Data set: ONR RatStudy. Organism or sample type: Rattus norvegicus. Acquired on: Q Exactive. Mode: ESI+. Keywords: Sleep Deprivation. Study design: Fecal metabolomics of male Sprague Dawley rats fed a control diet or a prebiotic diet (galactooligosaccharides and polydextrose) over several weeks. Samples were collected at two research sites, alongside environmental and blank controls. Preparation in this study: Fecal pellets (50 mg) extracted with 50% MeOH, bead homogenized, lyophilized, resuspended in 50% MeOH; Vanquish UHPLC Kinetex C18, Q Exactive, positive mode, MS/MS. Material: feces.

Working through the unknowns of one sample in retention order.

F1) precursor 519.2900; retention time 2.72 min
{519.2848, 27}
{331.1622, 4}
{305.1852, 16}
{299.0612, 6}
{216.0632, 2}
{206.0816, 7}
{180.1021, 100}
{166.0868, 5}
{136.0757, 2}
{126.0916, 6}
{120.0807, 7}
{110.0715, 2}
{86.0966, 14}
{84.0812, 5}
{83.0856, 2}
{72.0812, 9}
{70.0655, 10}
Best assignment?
Low-mass fragments fit 120.0807 C8H10N+, 86.0966 C5H12N+, 84.0812 C5H10N+, 72.0812 C4H10N+, 70.0655 C4H8N+.

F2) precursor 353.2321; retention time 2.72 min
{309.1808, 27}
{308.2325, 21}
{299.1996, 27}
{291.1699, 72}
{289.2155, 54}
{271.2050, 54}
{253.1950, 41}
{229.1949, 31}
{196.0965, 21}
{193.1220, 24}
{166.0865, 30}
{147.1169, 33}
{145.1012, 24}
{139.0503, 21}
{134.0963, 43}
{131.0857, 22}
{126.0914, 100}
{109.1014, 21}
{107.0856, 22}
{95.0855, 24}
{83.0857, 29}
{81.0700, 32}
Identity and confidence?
Mass differences fit 3 H2O to 299.1996, CH2O2 + H2O to 289.2155. Low-mass fragments fit 147.1169 C11H15+, 145.1012 C11H13+, 139.0503 C6H7N2O2+, 134.0963 C9H12N+, 131.0857 C10H11+, 109.1014 C8H13+, 107.0856 C8H11+, 95.0855 C7H11+, 83.0857 C6H11+, 81.0700 C6H9+.

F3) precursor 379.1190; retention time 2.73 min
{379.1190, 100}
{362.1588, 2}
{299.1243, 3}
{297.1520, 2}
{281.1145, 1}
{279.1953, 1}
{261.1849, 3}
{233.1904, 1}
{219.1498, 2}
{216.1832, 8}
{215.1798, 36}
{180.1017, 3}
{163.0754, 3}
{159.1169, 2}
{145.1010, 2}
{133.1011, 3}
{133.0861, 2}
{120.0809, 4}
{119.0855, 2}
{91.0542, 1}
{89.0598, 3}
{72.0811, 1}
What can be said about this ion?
Low-mass fragments fit 159.1169 C12H15+, 133.1011 C10H13+, 120.0809 C8H10N+, 119.0855 C9H11+, 89.0598 C4H9O2+.
